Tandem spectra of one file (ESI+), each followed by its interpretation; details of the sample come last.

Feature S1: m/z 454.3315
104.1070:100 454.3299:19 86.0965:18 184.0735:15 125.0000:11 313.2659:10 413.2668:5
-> Likely the lipid LPC O-14:0 (C22H48NO6P, [M+H]+). Eluted at 5.8 min.
Assigned peaks: 86.0965 C5H12N+; 104.1070 C5H14NO+; 125.0000 C2H6O4P+; 184.0735 C5H15NO4P+; 454.3299 precursor

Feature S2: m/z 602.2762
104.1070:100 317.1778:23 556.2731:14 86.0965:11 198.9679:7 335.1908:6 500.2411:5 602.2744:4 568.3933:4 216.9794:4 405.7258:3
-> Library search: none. No formula scored well. Low-mass fragments fit 104.1070 C5H14NO+, 86.0965 C5H12N+. Often a marker: 104.1070 (choline); isomers are possible. Eluted at 5.7 min.

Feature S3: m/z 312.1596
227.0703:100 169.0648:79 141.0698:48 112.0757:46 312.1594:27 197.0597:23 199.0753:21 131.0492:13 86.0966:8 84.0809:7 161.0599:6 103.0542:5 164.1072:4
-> Tentatively Piperettine, O=C(C=CC=CC=Cc1ccc2c(c1)OCO2)N1CCCCC1 or a related isomer (C19H21NO3, [M+H]+). Eluted at 5.8 min.
Assigned peaks: 84.0809 C5H10N+; 86.0966 C5H12N+; 103.0542 C8H7+; 112.0757 C6H10NO+; 131.0492 C9H7O+ (C10H15NO2 lost); 141.0698 C11H9+ (C8H13NO3 lost); 161.0599 C10H9O2+ (C9H13NO lost); 164.1072 C10H14NO+ (C9H8O2 lost); 169.0648 C12H9O+ (C7H13NO2 lost); 197.0597 C13H9O2+ (C6H13NO lost); 199.0753 C13H11O2+ (C6H11NO lost); 227.0703 C14H11O3+ (C5H11N lost); 312.1594 precursor
Possible structures for C19H21NO3 [M+H]+ (probability): Piperettine, O=C(C=CC=CC=Cc1ccc2c(c1)OCO2)N1CCCCC1 (0.41); not listed (0.59)

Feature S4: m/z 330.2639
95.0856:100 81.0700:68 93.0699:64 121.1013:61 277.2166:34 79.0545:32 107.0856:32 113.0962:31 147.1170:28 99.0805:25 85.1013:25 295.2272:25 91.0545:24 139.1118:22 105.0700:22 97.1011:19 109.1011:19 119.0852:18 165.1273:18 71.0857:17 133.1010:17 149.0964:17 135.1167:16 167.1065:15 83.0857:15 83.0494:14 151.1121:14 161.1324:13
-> Tentatively CCCCCC1OC1CC1OC1CCCCCCCC(=O)O or a related isomer (C18H32O4, [M+NH4]+). Eluted at 6.0 min.
Assigned peaks: 71.0857 C5H11+; 79.0545 C6H7+; 81.0700 C6H9+; 83.0494 C5H7O+; 83.0857 C6H11+; 85.1013 C6H13+; 91.0545 C7H7+; 93.0699 C7H9+; 95.0856 C7H11+; 97.1011 C7H13+; 99.0805 C6H11O+; 105.0700 C8H9+; 107.0856 C8H11+; 109.1011 C8H13+; 113.0962 C7H13O+; 119.0852 C9H11+; 121.1013 C9H13+; 133.1010 C10H13+ (C8H23NO4 lost); 135.1167 C10H15+ (C8H21NO4 lost); 139.1118 C9H15O+ (C9H21NO3 lost); 147.1170 C11H15+ (C7H21NO4 lost); 149.0964 C10H13O+ (C8H23NO3 lost); 151.1121 C10H15O+ (C8H21NO3 lost); 161.1324 C12H17+ (C6H19NO4 lost); 165.1273 C11H17O+ (C7H19NO3 lost); 167.1065 C10H15O2+ (C8H21NO2 lost); 277.2166 C18H29O2+ (2 H2O + NH3 lost); 295.2272 C18H31O3+ (H2O + NH3 lost)
Possible structures for C18H32O4 [M+NH4]+ (probability): CCCCCC1OC1CC1OC1CCCCCCCC(=O)O (0.23); not listed (0.77)

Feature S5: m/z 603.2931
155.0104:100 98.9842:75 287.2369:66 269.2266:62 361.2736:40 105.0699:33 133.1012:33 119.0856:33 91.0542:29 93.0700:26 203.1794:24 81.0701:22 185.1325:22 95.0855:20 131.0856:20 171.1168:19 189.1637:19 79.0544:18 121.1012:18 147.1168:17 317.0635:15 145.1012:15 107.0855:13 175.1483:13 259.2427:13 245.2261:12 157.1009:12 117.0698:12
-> Ion formula probably C29H48O11P+. Eluted at 5.8 min.
Assigned peaks: 79.0544 C6H7+; 81.0701 C6H9+; 91.0542 C7H7+; 93.0700 C7H9+; 95.0855 C7H11+; 98.9842 H4O4P+; 105.0699 C8H9+; 107.0855 C8H11+; 117.0698 C9H9+; 119.0856 C9H11+; 121.1012 C9H13+; 131.0856 C10H11+; 133.1012 C10H13+; 145.1012 C11H13+; 147.1168 C11H15+; 155.0104 C3H8O5P+; 157.1009 C12H13+; 171.1168 C13H15+; 175.1483 C13H19+; 185.1325 C14H17+; 189.1637 C14H21+; 203.1794 C15H23+; 245.2261 C18H29+; 259.2427 C19H31+; 269.2266 C20H29+; 287.2369 C20H31O+; 317.0635 C9H18O10P+; 361.2736 C23H37O3+

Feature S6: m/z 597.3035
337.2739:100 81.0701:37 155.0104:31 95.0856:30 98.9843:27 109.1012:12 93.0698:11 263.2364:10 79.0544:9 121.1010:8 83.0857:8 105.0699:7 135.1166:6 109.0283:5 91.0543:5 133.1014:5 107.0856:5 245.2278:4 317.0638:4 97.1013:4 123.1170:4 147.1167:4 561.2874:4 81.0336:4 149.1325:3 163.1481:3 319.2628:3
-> Likely the lipid LPI 18:2 (C27H49O12P, [M+H]+). Eluted at 5.7 min.
Assigned peaks: 79.0544 C6H7+; 81.0701 C6H9+; 83.0857 C6H11+; 91.0543 C7H7+; 93.0698 C7H9+; 95.0856 C7H11+; 98.9843 H4O4P+; 105.0699 C8H9+; 107.0856 C8H11+; 109.0283 C6H5O2+; 109.1012 C8H13+; 121.1010 C9H13+; 133.1014 C10H13+; 135.1166 C10H15+; 155.0104 C3H8O5P+; 263.2364 C18H31O+; 337.2739 C21H37O3+

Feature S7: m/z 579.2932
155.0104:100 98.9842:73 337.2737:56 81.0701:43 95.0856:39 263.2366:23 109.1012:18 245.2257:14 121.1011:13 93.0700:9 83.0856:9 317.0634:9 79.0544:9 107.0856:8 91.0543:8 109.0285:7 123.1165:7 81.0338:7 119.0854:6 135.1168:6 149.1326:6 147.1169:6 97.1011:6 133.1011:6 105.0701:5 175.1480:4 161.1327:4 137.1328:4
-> Ion formula probably C27H48O11P+. Class: Glycerophospholipids. Eluted at 5.7 min.
Assigned peaks: 79.0544 C6H7+; 81.0338 C5H5O+; 81.0701 C6H9+; 83.0856 C6H11+; 91.0543 C7H7+; 93.0700 C7H9+; 95.0856 C7H11+; 97.1011 C7H13+; 98.9842 H4O4P+; 105.0701 C8H9+; 107.0856 C8H11+; 109.0285 C6H5O2+; 109.1012 C8H13+; 119.0854 C9H11+; 121.1011 C9H13+; 123.1165 C9H15+; 133.1011 C10H13+; 135.1168 C10H15+; 147.1169 C11H15+; 149.1326 C11H17+; 155.0104 C3H8O5P+; 161.1327 C12H17+; 175.1480 C13H19+; 245.2257 C18H29+; 263.2366 C18H31O+; 317.0634 C9H18O10P+; 337.2737 C21H37O3+

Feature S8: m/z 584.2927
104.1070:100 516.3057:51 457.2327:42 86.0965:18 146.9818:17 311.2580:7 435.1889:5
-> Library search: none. No formula scored well. Low-mass fragments fit 104.1070 C5H14NO+, 86.0965 C5H12N+. Often a marker: 104.1070 (choline), 86.0965 (leucine or isoleucine immonium); isomers are possible. Eluted at 5.8 min.

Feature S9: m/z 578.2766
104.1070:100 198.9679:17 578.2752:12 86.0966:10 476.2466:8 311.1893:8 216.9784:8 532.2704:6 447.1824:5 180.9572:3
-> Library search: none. No formula scored well. Low-mass fragments fit 104.1070 C5H14NO+, 86.0966 C5H12N+. Often a marker: 104.1070 (choline); isomers are possible. Eluted at 5.9 min.

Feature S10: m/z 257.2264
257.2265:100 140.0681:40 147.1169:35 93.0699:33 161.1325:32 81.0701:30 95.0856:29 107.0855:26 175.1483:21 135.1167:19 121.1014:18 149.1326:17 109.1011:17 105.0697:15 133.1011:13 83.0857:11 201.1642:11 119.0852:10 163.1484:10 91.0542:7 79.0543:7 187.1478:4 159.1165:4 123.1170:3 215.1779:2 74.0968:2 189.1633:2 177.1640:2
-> Ion formula C19H29+; adduct and structure open. Eluted at 5.9 min.
Assigned peaks: 79.0543 C6H7+ (C13H22 lost); 81.0701 C6H9+ (C13H20 lost); 83.0857 C6H11+ (C13H18 lost); 91.0542 C7H7+ (C12H22 lost); 93.0699 C7H9+ (C12H20 lost); 95.0856 C7H11+ (C12H18 lost); 105.0697 C8H9+ (C11H20 lost); 107.0855 C8H11+ (C11H18 lost); 109.1011 C8H13+ (C11H16 lost); 119.0852 C9H11+ (C10H18 lost); 121.1014 C9H13+ (C10H16 lost); 123.1170 C9H15+ (C10H14 lost); 133.1011 C10H13+ (C9H16 lost); 135.1167 C10H15+ (C9H14 lost); 147.1169 C11H15+ (C8H14 lost); 149.1326 C11H17+ (C8H12 lost); 159.1165 C12H15+ (C7H14 lost); 161.1325 C12H17+ (C7H12 lost); 163.1484 C12H19+ (C7H10 lost); 175.1483 C13H19+ (C6H10 lost); 177.1640 C13H21+ (C6H8 lost); 187.1478 C14H19+ (C5H10 lost); 189.1633 C14H21+ (C5H8 lost); 201.1642 C15H21+ (C4H8 lost); 257.2265 precursor
Possible structures (probability): Androstane-3,17-diol, CC12CCC3C(CCC4CC(O)CCC43C)C1CCC2O as [M+H-2H2O]+ (0.30); Androstenol, CC12C=CCC1C1CCC3CC(O)CCC3(C)C1CC2 as [M+H-H2O]+ (0.11); CC12CCCC=C1CCC1C2CCC2(C)C(O)CCC12 as [M+H-H2O]+ (0.09); CC12CCCCC1=CCC1C2=CCC2(C)CCCC12 as [M+H]+ (0.04); not listed (0.46)

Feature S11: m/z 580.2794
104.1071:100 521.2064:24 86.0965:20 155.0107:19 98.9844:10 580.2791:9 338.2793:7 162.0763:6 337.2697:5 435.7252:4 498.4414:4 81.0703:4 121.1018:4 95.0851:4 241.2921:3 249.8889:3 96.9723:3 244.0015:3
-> A weak lead: LPC 20:5, C28H48NO7P, [M+K]+. Eluted at 5.7 min.
Assigned peaks: 81.0703 C6H9+; 86.0965 C5H12N+; 104.1071 C5H14NO+; 121.1018 C9H13+; 162.0763 C6H12NO4+; 521.2064 C25H39KO7P+ (C3H9N lost); 580.2791 precursor

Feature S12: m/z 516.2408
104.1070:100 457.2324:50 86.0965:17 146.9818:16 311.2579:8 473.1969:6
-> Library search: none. Formula candidates: C22H39NNaO11+ (78% of fragment height). Low-mass fragments fit 104.1070 C5H14NO+, 86.0965 C5H12N+. Often a marker: 104.1070 (choline), 86.0965 (leucine or isoleucine immonium); isomers are possible. Eluted at 6.0 min.

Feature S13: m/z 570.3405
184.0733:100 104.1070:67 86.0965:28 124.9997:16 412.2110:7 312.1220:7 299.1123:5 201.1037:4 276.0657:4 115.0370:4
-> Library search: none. Formula candidates: C26H53NO10P+ (95% of fragment height); C31H49NNaO7+ (95% of fragment height). If C26H53NO10P+: peaks explained: 412.2110 C17H35NO8P+, 299.1123 C14H19O7+, 184.0733 C5H15NO4P+, 124.9997 C2H6O4P+, 104.1070 C5H14NO+, 86.0965 C5H12N+. Eluted at 6.0 min.

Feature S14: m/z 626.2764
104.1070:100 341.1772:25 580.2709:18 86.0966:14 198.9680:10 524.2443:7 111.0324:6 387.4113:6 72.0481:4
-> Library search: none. No formula scored well. Neutral losses: CH2O2 to 580.2709. Low-mass fragments fit 104.1070 C5H14NO+, 86.0966 C5H12N+. Often a marker: 104.1070 (choline); isomers are possible. Eluted at 5.7 min.

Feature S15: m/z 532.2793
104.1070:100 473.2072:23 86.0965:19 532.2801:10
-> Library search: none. No formula scored well. Low-mass fragments fit 104.1070 C5H14NO+, 86.0965 C5H12N+. Often a marker: 104.1070 (choline), 86.0965 (leucine or isoleucine immonium); isomers are possible. Eluted at 5.8 min.

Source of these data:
Listed for the study as a whole: Homo sapiens, Solanum lycopersicum
Instrument: Q Exactive
Method: C18 chromatography, positive mode, Q Exactive
Group: mixture percent fecal 1_fecal 2_tomato_serum: 0_0_0_100
Material: human serum (NIST SRM 1950)
Extract: 70/30 methanol/water, SPE
Data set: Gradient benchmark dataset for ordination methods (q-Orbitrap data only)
Keywords: non-targeted LC-MS/MS, metabolomics, Benchmarking dataset, Gradient benchmarking dataset
